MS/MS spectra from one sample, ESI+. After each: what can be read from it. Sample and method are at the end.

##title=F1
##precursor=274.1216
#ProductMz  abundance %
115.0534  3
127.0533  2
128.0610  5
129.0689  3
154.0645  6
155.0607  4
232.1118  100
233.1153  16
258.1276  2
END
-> Mass differences fit C2H2O to 232.1118. Formula candidates: C19H16NO+ 0.80. The first would be C19H15NO as [M+H]+. Assuming C19H16NO+: fragment formulas: 232.1118 C17H14N+, 154.0645 C11H8N+. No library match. Eluted at 5.7 min.

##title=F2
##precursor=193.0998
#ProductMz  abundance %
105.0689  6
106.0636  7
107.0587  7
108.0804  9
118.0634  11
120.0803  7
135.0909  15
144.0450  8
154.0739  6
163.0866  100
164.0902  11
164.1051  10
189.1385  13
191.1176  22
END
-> Formula candidates: C8H18O3P+ 0.13. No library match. Eluted at 5.7 min.

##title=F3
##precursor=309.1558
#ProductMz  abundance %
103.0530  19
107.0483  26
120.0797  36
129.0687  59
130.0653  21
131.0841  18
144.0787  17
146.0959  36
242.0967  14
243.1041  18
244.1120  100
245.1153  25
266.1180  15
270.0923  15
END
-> Formula candidates: C19H21N2O2+ 0.25. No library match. Eluted at 5.8 min.

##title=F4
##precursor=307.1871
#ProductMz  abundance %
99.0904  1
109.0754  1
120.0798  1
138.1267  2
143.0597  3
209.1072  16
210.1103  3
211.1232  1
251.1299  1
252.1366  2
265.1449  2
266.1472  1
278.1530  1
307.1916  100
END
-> Small ions: 99.0904 C5H11N2+. Formula candidates: C19H23N4+ 0.23. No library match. Eluted at 5.9 min.

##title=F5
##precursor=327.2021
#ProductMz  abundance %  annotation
196.1122  8  C14H14N+
225.1382  15  C15H17N2+
237.1384  20  C16H17N2+ (C4H10O2 lost)
238.1456  14
239.1540  100  C16H19N2+ (C4H8O2 lost)
240.1578  17
253.1334  20  C16H17N2O+ (C4H10O lost)
266.1763  9
267.1486  11  C17H19N2O+ (C3H8O lost)
281.2011  38  C19H25N2+ (CH2O2 lost)
291.1866  9  C20H23N2+ (2 H2O lost)
309.1961  62  C20H25N2O+ (H2O lost)
310.1996  11
327.2068  78  C20H27N2O2+ precursor
END
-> Ion formula probably C20H27N2O2+. Eluted at 5.9 min.

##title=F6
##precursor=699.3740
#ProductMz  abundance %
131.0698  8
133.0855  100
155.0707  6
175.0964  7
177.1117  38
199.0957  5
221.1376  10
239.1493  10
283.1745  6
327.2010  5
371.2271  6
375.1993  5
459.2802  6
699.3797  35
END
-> Formula candidates: C32H59O16+ 0.32; C39H55O11+ 0.10. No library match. Eluted at 6.0 min.

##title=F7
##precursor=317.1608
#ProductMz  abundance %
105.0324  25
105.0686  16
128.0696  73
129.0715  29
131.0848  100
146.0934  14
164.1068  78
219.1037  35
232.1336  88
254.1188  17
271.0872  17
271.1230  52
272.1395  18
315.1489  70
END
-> Mass differences fit CH3NO to 272.1395. Formula candidates: C13H25N4O3S+ 0.35. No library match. Eluted at 6.4 min.

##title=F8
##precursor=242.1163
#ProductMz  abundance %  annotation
120.0810  22  C8H10N+
129.0691  28
138.0535  13  C7H8NO2+
154.0696  12
156.0796  24  C11H10N+ (C4H6O2 lost)
170.0963  16  C12H12N+ (C3H4O2 lost)
180.0817  13  C13H10N+ (C2H6O2 lost)
181.0875  13
183.0671  29
198.0917  54  C13H12NO+ (C2H4O lost)
199.1243  34
225.1370  13
226.1226  100
227.1254  17
END
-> Ion formula probably C15H16NO2+. Eluted at 6.6 min.

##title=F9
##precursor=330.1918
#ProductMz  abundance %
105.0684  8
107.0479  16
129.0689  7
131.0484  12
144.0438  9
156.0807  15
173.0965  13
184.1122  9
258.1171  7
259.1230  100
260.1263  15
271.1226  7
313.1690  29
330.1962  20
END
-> Formula candidates: C22H24N3+ 0.48. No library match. Eluted at 6.8 min.

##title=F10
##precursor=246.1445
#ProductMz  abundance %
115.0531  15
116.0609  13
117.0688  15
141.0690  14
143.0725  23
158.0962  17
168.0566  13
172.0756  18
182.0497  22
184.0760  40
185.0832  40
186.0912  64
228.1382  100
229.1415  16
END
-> Formula candidates: C15H20NO2+ 0.58. Assuming C15H20NO2+: main product ions: 228.1382 C15H18NO+, 186.0912 C12H12NO+, 184.0760 C12H10NO+, 172.0756 C11H10NO+, 158.0962 C11H12N+, 141.0690 C11H9+, 117.0688 C9H9+, 115.0531 C9H7+. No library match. Eluted at 6.9 min.

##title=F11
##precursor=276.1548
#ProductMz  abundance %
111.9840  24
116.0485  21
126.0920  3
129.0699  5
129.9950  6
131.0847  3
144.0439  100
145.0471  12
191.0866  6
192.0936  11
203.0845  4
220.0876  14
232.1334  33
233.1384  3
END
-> Formula candidates: C16H22NO3+ 0.20. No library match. Eluted at 6.9 min.

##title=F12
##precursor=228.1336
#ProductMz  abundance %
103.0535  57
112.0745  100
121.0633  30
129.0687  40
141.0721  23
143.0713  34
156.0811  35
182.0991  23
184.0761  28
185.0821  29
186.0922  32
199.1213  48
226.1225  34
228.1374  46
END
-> [M+Na]+ of C13H19NO; best candidate, uncertain: Amfepramone, CCN(CC)C(C)C(=O)c1ccccc1. Eluted at 6.9 min.

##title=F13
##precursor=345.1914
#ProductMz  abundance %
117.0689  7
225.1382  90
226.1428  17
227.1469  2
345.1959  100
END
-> Formula candidates: C23H25N2O+ 0.24; C18H25N4O3+ 0.22. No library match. Eluted at 7.2 min.

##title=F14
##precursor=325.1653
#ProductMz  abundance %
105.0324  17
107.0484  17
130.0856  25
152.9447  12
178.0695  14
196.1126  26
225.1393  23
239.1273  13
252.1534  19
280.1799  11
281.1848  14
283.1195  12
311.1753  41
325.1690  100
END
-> Mass differences fit C3H6 to 283.1195. No confident formula. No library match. Eluted at 7.3 min.

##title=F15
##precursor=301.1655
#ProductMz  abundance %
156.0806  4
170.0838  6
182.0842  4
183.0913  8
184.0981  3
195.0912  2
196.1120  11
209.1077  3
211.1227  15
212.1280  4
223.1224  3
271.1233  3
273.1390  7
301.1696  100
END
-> Formula candidates: C21H21N2+ 0.10. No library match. Eluted at 7.4 min.

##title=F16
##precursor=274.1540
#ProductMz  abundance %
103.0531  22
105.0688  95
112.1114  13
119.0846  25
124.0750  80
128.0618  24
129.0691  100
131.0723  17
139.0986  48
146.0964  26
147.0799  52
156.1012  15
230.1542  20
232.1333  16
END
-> Formula candidates: C15H20N3O2+ 0.56. The first would be C15H19N3O2 as [M+H]+. Assuming C15H20N3O2+: fragment formulas: 232.1333 C14H18NO2+, 156.1012 C8H14NO2+, 147.0799 C10H11O+, 146.0964 C10H12N+, 124.0750 C7H10NO+, 119.0846 C9H11+, 112.1114 C7H14N+, 105.0688 C8H9+, 103.0531 C8H7+. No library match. Eluted at 7.6 min.

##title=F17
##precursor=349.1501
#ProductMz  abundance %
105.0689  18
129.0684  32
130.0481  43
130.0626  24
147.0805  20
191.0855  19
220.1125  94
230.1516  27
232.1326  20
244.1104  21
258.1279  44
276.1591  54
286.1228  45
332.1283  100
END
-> No confident formula. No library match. Eluted at 7.9 min.

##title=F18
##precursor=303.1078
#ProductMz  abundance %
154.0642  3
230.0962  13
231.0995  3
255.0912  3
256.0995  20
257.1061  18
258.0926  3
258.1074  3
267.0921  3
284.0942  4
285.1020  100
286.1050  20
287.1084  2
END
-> Formula candidates: C19H15N2O2+ 0.12. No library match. Eluted at 8.0 min.

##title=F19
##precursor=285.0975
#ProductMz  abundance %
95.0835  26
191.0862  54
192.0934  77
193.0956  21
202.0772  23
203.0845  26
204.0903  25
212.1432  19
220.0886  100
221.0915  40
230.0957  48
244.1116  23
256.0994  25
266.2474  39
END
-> No confident formula. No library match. Eluted at 8.0 min.

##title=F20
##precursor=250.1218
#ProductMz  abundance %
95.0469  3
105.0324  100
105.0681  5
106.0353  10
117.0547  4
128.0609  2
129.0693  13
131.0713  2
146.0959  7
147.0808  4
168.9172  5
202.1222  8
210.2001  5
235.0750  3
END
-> Formula candidates: C17H16NO+ 0.90. The first would be C17H15NO as [M+H]+. Assuming C17H16NO+: main product ions: 147.0808 C10H11O+, 146.0959 C10H12N+, 105.0681 C8H9+, 105.0324 C7H5O+. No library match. Eluted at 8.1 min.

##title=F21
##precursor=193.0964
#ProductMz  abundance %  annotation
98.0596  60  C5H8NO+ (C5H5NO lost)
107.0090  35
108.0812  35  C7H10N+ (C3H3NO2 lost)
115.0524  70  C9H7+ (CH6N2O2 lost)
120.0799  52  C8H10N+ (C2H3NO2 lost)
132.0803  25  C9H10N+ (CH3NO2 lost)
135.0437  57  C8H7O2+ (C2H6N2 lost)
141.1378  25
148.1135  25
150.0907  31  C9H12NO+ (HNCO lost)
163.0874  100  C9H11N2O+ (CH2O lost)
164.1062  73
178.0793  41
189.1376  28
END
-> Ion formula probably C10H13N2O2+. Eluted at 8.1 min.

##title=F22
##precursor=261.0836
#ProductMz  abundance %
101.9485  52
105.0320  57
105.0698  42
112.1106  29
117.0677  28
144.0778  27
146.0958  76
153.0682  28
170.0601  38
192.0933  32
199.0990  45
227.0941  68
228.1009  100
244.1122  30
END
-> Mass differences fit H2S to 227.0941. No confident formula. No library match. Eluted at 8.2 min.

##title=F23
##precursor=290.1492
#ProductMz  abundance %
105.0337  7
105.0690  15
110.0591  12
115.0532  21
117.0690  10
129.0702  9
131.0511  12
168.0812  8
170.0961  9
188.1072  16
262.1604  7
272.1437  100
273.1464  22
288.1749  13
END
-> Formula candidates: C20H20NO+ 0.32. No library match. Eluted at 8.3 min.

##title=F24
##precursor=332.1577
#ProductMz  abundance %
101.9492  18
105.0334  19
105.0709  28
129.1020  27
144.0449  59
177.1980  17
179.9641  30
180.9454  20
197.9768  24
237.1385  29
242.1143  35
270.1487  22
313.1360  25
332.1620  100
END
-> No confident formula. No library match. Eluted at 8.5 min.

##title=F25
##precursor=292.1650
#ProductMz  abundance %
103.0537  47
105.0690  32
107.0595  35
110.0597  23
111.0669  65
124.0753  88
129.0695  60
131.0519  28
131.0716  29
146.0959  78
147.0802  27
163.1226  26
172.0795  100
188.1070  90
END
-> Mass differences fit C5H7NO3 to 163.1226. No confident formula. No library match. Eluted at 8.5 min.

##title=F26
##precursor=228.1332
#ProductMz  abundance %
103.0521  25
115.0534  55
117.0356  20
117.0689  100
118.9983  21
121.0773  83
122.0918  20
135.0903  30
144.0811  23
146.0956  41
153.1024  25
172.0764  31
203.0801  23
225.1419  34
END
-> [M+Na]+ of C13H19NO; best candidate, uncertain: Amfepramone, CCN(CC)C(C)C(=O)c1ccccc1. Eluted at 8.7 min.

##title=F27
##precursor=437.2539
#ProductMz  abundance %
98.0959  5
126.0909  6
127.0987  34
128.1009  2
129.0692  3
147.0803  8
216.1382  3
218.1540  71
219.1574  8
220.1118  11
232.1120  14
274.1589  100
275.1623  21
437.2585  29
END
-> Formula candidates: C25H33N4O3+ 0.11. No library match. Eluted at 8.9 min.

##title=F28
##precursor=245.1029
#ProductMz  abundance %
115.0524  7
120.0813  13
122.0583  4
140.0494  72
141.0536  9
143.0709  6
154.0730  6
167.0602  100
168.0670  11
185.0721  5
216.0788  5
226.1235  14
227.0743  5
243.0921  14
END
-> Formula candidates: C12H13N4O2+ 0.15; C17H13N2+ 0.10. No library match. Eluted at 8.9 min.

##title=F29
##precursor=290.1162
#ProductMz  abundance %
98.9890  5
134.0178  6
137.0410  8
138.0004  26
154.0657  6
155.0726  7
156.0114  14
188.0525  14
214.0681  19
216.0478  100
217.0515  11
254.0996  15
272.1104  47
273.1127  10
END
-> Formula candidates: C16H20NO2S+ 0.30. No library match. Eluted at 9.6 min.

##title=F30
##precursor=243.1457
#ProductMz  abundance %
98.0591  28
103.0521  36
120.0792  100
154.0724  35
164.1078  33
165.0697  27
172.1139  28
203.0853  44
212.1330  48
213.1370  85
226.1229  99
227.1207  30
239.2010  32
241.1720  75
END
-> Mass differences fit CH2O to 213.1370. Formula candidates: C15H19N2O+ 0.74. The first would be C15H18N2O as [M+H]+. Assuming C15H19N2O+: fragments: 226.1229 C15H16NO+, 213.1370 C14H17N2+, 165.0697 C13H9+, 164.1078 C10H14NO+, 120.0792 C8H10N+, 103.0521 C8H7+, 98.0591 C5H8NO+. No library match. Eluted at 10.1 min.

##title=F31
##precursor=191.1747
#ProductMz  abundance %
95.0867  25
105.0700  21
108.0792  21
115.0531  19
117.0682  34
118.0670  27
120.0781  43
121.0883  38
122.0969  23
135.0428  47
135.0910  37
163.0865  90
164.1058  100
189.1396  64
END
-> No confident formula. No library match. Eluted at 10.6 min.

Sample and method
Organism or sample type: Photorhabdus or Xenorhabdus
Acquired on: impact
Preparation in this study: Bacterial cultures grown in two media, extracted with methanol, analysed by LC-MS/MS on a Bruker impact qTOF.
Method: Bruker impact qTOF LC-MS/MS
Extract: methanol
Material: bacterial culture extract
Data set: PhotoXeno Thai screen
Tags: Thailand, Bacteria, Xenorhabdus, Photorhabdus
